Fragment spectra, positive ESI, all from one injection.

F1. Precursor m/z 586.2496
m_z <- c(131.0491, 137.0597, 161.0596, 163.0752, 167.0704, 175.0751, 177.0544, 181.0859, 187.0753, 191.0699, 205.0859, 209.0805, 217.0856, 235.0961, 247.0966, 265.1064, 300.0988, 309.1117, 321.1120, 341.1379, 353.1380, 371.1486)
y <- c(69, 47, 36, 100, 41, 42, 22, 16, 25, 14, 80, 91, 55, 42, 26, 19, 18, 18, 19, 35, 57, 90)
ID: Tentatively COc1cc(C=CCO)ccc1OC(CO)C(OC1OC(CO)C(O)C(O)C1O)c1cc(OC)c(O)c(OC)c1 or a related isomer (C27H36O13, [M+NH4]+). Confidence 0.52. It comes off at 3.8 min.
Structure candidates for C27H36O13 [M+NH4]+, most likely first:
0.15 COc1cc(C=CCO)ccc1OC(CO)C(OC1OC(CO)C(O)C(O)C1O)c1cc(OC)c(O)c(OC)c1
0.07 COc1cc(C=CCO)ccc1OC(CO)C(O)c1cc(OC)c(OC2OC(CO)C(O)C(O)C2O)c(OC)c1
0.04 Guaiacylglycerol beta-sinapyl ether 7-O-glucoside, COc1cc(C(OC2OC(CO)C(O)C(O)C2O)C(CO)Oc2c(OC)cc(C=CCO)cc2OC)ccc1O
0.03 Citrusin B, COc1cc(C(O)C(CO)Oc2c(OC)cc(C=CCO)cc2OC)ccc1OC1OC(CO)C(O)C(O)C1O
0.71 none of these
Peaks:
321.1120 = C20H17O4+
309.1117 = C19H17O4+
300.0988 = C17H16O5+•
265.1064 = C14H17O5+
247.0966 = C14H15O4+
235.0961 = C13H15O4+
217.0856 = C13H13O3+
209.0805 = C11H13O4+
205.0859 = C12H13O3+
191.0699 = C11H11O3+
187.0753 = C12H11O2+
181.0859 = C10H13O3+
177.0544 = C10H9O3+
175.0751 = C11H11O2+
167.0704 = C9H11O3+
163.0752 = C10H11O2+
161.0596 = C10H9O2+
137.0597 = C8H9O2+
131.0491 = C9H7O+

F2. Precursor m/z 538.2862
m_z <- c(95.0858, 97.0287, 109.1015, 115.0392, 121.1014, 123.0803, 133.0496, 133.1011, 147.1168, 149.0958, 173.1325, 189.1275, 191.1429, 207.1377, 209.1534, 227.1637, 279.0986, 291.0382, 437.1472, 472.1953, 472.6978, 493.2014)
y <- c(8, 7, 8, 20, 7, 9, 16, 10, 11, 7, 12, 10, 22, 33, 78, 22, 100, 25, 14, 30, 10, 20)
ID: Tentative composition C24H44NO12+. Confidence 0.85. It comes off at 3.8 min.
Structure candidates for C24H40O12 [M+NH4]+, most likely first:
0.07 7,8-Dihydrovomifoliol 9-[apiosyl-(1->6)-glucoside], CC1=CC(=O)CC(C)(C)C1(O)CCC(C)OC1OC(COC2OCC(O)(CO)C2O)C(O)C(O)C1O
0.04 CC(C=CC1(O)C(C)CC(=O)CC1(C)C)OC1OC(CO)C(O)C(O)C1OC1OCC(O)(CO)C1O
0.04 CC1=CC(=O)CC(C)(C)C1(O)CCC(C)OC1OC(COC2OC(CO)C(O)C2O)C(O)C(O)C1O
0.03 CC(C=CC12OC1(C)CC(O)CC2(C)C)OC1OC(CO)C(O)C(O)C1OC1OCC(O)(CO)C1O
0.82 none of these
Peaks:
227.1637 = C13H23O3+
209.1534 = C13H21O2+
207.1377 = C13H19O2+
191.1429 = C13H19O+
189.1275 = C13H17O+
173.1325 = C13H17+
149.0958 = C10H13O+
147.1168 = C11H15+
133.1011 = C10H13+
133.0496 = C5H9O4+
123.0803 = C8H11O+
121.1014 = C9H13+
115.0392 = C5H7O3+
109.1015 = C8H13+
97.0287 = C5H5O2+
95.0858 = C7H11+

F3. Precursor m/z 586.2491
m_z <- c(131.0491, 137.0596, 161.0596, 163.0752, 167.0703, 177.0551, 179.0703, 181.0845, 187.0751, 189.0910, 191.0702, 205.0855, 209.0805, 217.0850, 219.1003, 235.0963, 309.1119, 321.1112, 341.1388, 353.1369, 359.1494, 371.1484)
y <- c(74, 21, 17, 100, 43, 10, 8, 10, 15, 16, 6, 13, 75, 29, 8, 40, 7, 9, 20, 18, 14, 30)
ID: Tentatively COc1cc(C=CCO)ccc1OC(CO)C(OC1OC(CO)C(O)C(O)C1O)c1cc(OC)c(O)c(OC)c1 or a related isomer (C27H36O13, [M+NH4]+). Confidence 0.52. It comes off at 3.8 min.
Structure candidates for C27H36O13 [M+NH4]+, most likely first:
0.15 COc1cc(C=CCO)ccc1OC(CO)C(OC1OC(CO)C(O)C(O)C1O)c1cc(OC)c(O)c(OC)c1
0.07 COc1cc(C=CCO)ccc1OC(CO)C(O)c1cc(OC)c(OC2OC(CO)C(O)C(O)C2O)c(OC)c1
0.04 Guaiacylglycerol beta-sinapyl ether 7-O-glucoside, COc1cc(C(OC2OC(CO)C(O)C(O)C2O)C(CO)Oc2c(OC)cc(C=CCO)cc2OC)ccc1O
0.03 Citrusin B, COc1cc(C(O)C(CO)Oc2c(OC)cc(C=CCO)cc2OC)ccc1OC1OC(CO)C(O)C(O)C1O
0.71 none of these
Peaks:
359.1494 = C20H23O6+
321.1112 = C20H17O4+
309.1119 = C19H17O4+
235.0963 = C13H15O4+
219.1003 = C13H15O3+
217.0850 = C13H13O3+
209.0805 = C11H13O4+
205.0855 = C12H13O3+
191.0702 = C11H11O3+
189.0910 = C12H13O2+
187.0751 = C12H11O2+
179.0703 = C10H11O3+
177.0551 = C10H9O3+
167.0703 = C9H11O3+
163.0752 = C10H11O2+
161.0596 = C10H9O2+
137.0596 = C8H9O2+
131.0491 = C9H7O+

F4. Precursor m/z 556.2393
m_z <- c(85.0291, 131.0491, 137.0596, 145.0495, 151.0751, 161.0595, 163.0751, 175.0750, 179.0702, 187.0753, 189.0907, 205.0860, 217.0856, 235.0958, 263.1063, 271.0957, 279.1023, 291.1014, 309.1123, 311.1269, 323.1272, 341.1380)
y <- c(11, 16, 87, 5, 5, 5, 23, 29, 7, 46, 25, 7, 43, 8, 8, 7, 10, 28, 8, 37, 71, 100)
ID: Ion formula C26H38NO12+; adduct and structure open. Confidence 1.00. It comes off at 3.9 min.
Peaks:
291.1014 = C19H15O3+
279.1023 = C18H15O3+
271.0957 = C16H15O4+
263.1063 = C18H15O2+
235.0958 = C13H15O4+
217.0856 = C13H13O3+
205.0860 = C12H13O3+
189.0907 = C12H13O2+
187.0753 = C12H11O2+
179.0702 = C10H11O3+
175.0750 = C11H11O2+
163.0751 = C10H11O2+
161.0595 = C10H9O2+
151.0751 = C9H11O2+
145.0495 = C6H9O4+
137.0596 = C8H9O2+
131.0491 = C9H7O+
85.0291 = C4H5O2+

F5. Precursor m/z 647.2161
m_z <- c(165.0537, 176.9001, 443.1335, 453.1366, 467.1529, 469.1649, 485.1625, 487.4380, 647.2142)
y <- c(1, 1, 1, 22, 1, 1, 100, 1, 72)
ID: Tentative composition C26H40NaO17+. Confidence 0.87. It comes off at 3.9 min.
Peaks:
647.2142 = precursor
485.1625 = C20H30NaO12+ loss of C6H10O5
453.1366 = C19H26NaO11+ loss of C7H14O6

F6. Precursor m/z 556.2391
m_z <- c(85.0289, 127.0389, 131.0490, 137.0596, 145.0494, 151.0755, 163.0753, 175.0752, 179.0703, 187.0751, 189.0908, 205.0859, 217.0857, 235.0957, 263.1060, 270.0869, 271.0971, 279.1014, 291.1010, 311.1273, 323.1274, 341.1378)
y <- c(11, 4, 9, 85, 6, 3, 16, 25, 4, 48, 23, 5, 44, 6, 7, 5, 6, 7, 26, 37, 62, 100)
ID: Ion formula C26H38NO12+; adduct and structure open. Class: Lignan glycosides. Confidence 1.00. It comes off at 3.9 min.
Peaks:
291.1010 = C19H15O3+
279.1014 = C18H15O3+
271.0971 = C16H15O4+
263.1060 = C18H15O2+
235.0957 = C13H15O4+
217.0857 = C13H13O3+
205.0859 = C12H13O3+
189.0908 = C12H13O2+
187.0751 = C12H11O2+
175.0752 = C11H11O2+
163.0753 = C10H11O2+
145.0494 = C6H9O4+
137.0596 = C8H9O2+
131.0490 = C9H7O+
85.0289 = C4H5O2+

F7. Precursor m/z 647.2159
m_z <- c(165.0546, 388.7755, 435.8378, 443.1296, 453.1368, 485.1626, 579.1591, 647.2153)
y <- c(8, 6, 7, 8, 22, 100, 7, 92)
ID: Tentative composition C26H40NaO17+. Confidence 0.87. It comes off at 3.9 min.
Peaks:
647.2153 = precursor
485.1626 = C20H30NaO12+ loss of C6H10O5
453.1368 = C19H26NaO11+ loss of C7H14O6
165.0546 = C9H9O3+

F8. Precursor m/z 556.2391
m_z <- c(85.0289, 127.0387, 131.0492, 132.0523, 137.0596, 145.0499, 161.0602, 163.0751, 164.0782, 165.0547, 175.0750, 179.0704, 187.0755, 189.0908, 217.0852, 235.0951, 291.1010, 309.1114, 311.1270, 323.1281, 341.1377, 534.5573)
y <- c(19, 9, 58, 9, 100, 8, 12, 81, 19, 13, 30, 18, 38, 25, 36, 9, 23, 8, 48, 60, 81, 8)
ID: Likely COc1cc(C(O)C2COC(c3ccc(OC4OC(CO)C(O)C(O)C4O)c(OC)c3)C2CO)ccc1O or a close isomer (C26H34O12, [M+NH4]+). Class: Lignan glycosides. Confidence 0.90. It comes off at 3.9 min.
Structure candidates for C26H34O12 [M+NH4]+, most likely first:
0.08 olivil 4-O-glucopyranoside, COc1cc(CC2(O)COC(c3ccc(OC4OC(CO)C(O)C(O)C4O)c(OC)c3)C2CO)ccc1O
0.08 COc1cc(C(O)C2COC(c3ccc(OC4OC(CO)C(O)C(O)C4O)c(OC)c3)C2CO)ccc1O
0.06 Olivil 4'-O-glucoside, COc1cc(C2OCC(O)(Cc3ccc(OC4OC(CO)C(O)C(O)C4O)c(OC)c3)C2CO)ccc1O
0.05 COc1cc2c(cc1O)CC(O)(CO)C(CO)C2c1ccc(OC2OC(CO)C(O)C(O)C2O)c(OC)c1
0.04 Tanegoside (Not validated), COc1cc(C2OCC(C(OC3OC(CO)C(O)C(O)C3O)c3ccc(O)c(OC)c3)C2CO)ccc1O
0.69 none of these
Peaks:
291.1010 = C19H15O3+
217.0852 = C13H13O3+
189.0908 = C12H13O2+
187.0755 = C12H11O2+
179.0704 = C10H11O3+
175.0750 = C11H11O2+
165.0547 = C9H9O3+
163.0751 = C10H11O2+
161.0602 = C10H9O2+
145.0499 = C6H9O4+
137.0596 = C8H9O2+
131.0492 = C9H7O+
127.0387 = C6H7O3+
85.0289 = C4H5O2+

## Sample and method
Organism or sample type: Fraxinus pennsylvanica
MS platform: Orbitrap Fusion
Material: leaf
Setting: botanical garden, adult live plants
Data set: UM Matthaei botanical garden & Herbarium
Tags: Plant peptides
Repository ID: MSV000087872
